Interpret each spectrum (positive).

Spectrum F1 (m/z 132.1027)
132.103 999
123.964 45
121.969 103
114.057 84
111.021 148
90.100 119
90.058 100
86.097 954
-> [M+H]+ of C6H13NO2; a weak lead is Leucine, CC(C)CC(N)C(=O)O or something close to it. Class: Carboxylic acids and derivatives. This scan alone may not settle the call. Estimated probability 0.66. Elutes at 6.6 min.
Structure candidates for C6H13NO2 [M+H]+, most likely first: Leucine, CC(C)CC(N)C(=O)O, p=66%; Isoleucine, CCC(C)C(N)C(=O)O, p=4%; other, p=30%
Peak assignments: 86.097 = C5H12N+ (CH2O2 lost); 132.103 = precursor

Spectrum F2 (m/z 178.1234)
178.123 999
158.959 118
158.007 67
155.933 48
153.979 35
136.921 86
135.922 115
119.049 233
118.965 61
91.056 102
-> Tentative composition C11H16NO+. Elutes at 6.7 min.

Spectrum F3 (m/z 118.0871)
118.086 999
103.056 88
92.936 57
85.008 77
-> Tentative composition C5H12NO2+. Elutes at 6.9 min.

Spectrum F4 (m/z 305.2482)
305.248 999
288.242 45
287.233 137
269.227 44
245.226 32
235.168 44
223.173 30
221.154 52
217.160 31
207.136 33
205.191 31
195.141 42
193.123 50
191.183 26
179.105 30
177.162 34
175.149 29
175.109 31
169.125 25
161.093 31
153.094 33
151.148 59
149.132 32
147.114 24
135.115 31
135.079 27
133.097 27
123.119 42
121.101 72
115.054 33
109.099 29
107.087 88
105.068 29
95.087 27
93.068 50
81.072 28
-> Ion formula C20H33O2+; adduct and structure open. Elutes at 7.0 min.

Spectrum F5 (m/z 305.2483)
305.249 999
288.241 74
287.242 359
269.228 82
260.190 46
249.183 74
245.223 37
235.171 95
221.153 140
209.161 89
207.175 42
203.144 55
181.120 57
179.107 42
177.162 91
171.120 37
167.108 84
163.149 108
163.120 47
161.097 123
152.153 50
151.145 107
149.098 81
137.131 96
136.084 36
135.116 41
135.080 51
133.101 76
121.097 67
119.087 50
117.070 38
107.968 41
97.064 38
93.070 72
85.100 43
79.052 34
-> Ion formula C20H33O2+; adduct and structure open. Elutes at 7.1 min.

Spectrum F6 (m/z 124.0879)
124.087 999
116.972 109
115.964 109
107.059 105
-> Tentative composition C6H10N3+. Elutes at 7.5 min.

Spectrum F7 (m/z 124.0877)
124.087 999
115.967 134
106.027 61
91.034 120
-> Tentative composition C6H10N3+. This scan alone may not settle the call. Elutes at 7.5 min.

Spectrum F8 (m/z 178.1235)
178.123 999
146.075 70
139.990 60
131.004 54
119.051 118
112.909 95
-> Ion formula C11H16NO+; adduct and structure open. This scan alone may not settle the call. Elutes at 7.7 min.

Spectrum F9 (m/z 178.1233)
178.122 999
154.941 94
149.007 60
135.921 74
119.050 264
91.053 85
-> Ion formula C11H16NO+; adduct and structure open. Elutes at 7.8 min.

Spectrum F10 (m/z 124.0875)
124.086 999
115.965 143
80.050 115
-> C6H10N3+; most likely C6H9N3 as [M+H]+. No structure assigned. Elutes at 7.9 min.

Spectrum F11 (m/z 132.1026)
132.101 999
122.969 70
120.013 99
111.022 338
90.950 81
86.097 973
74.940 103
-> [M+H]+ of C6H13NO2; a weak lead is Leucine, CC(C)CC(N)C(=O)O or something close to it. Class: Carboxylic acids and derivatives. This scan alone may not settle the call. Estimated probability 0.67. Elutes at 8.3 min.
Structure candidates for C6H13NO2 [M+H]+, most likely first: Leucine, CC(C)CC(N)C(=O)O, p=67%; Isoleucine, CCC(C)C(N)C(=O)O, p=4%; other, p=29%
Peak assignments: 86.097 = C5H12N+ (CH2O2 lost); 132.101 = precursor

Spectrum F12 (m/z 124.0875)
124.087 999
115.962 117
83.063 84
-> Tentative composition C6H10N3+. This scan alone may not settle the call. Elutes at 8.7 min.

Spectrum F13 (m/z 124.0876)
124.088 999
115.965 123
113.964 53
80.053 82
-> Tentative composition C6H10N3+. This scan alone may not settle the call. Elutes at 8.7 min.

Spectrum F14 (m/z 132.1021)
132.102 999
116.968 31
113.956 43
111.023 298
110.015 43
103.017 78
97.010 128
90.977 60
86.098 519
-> Ion formula C6H14NO2+; adduct and structure open. This scan alone may not settle the call. Elutes at 8.8 min.

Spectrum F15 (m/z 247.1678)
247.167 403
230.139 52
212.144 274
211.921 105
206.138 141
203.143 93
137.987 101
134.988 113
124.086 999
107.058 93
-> Possibly a dimer of the ion at 124.086. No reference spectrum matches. No confident formula. Elutes at 8.9 min.

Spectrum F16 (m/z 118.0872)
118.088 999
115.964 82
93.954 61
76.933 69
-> Tentative composition C5H12NO2+. This scan alone may not settle the call. Elutes at 9.1 min.

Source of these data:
Organism: Mus musculus
Acquired on: Bruker impact HD (Q-TOF)
Preparation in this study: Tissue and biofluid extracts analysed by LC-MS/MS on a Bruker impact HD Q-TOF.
Sample: time: embryonic day 17.5
Study: Maternal and fetal metabolites during MIA (mouse) E17.5
Keywords: Microbiome, pregnancy, fetomaternal
